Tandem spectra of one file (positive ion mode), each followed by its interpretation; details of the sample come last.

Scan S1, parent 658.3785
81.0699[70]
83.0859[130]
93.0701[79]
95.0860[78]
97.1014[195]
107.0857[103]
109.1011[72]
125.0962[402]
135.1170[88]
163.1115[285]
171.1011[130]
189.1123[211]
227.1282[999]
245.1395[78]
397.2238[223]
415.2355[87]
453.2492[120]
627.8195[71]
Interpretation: Ion C33H56NO12+, likely [M+NH4]+ of C33H52O12; structure open. Estimated probability 0.76. It comes off at 5.0 min.
Assigned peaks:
- m/z 453.2492 C24H37O8+
- m/z 397.2238 C21H33O7+
- m/z 245.1395 C12H21O5+
- m/z 227.1282 C12H19O4+
- m/z 189.1123 C9H17O4+
- m/z 171.1011 C9H15O3+
- m/z 163.1115 C11H15O+
- m/z 135.1170 C10H15+
- m/z 109.1011 C8H13+
- m/z 107.0857 C8H11+
- m/z 97.1014 C7H13+
- m/z 95.0860 C7H11+
- m/z 93.0701 C7H9+
- m/z 83.0859 C6H11+
- m/z 81.0699 C6H9+

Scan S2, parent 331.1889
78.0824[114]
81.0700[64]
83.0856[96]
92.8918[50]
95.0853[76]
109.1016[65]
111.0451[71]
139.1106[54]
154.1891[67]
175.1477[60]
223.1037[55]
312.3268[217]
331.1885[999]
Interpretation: Ion formula C18H28NaO4+; adduct and structure open. This ion alone may not settle the call. It comes off at 5.2 min.

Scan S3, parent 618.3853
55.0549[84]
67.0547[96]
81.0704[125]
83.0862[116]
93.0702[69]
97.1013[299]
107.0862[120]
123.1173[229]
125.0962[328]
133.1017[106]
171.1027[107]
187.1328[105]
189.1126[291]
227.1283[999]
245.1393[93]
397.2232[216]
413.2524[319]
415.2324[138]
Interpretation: Tentative composition C31H56NO11+. It comes off at 5.1 min.
Assigned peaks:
- m/z 415.2324 C21H35O8+
- m/z 397.2232 C21H33O7+
- m/z 245.1393 C12H21O5+
- m/z 227.1283 C12H19O4+
- m/z 189.1126 C9H17O4+
- m/z 187.1328 C10H19O3+
- m/z 171.1027 C9H15O3+
- m/z 133.1017 C10H13+
- m/z 123.1173 C9H15+
- m/z 107.0862 C8H11+
- m/z 97.1013 C7H13+
- m/z 93.0702 C7H9+
- m/z 83.0862 C6H11+
- m/z 81.0704 C6H9+
- m/z 67.0547 C5H7+
- m/z 55.0549 C4H7+

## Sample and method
Species: Homo sapiens
Instrument: Q Exactive
Material: skin swab
Dataset: Pharm vs Control Skin study
Tags: Skin, Metabolomics, Drugs
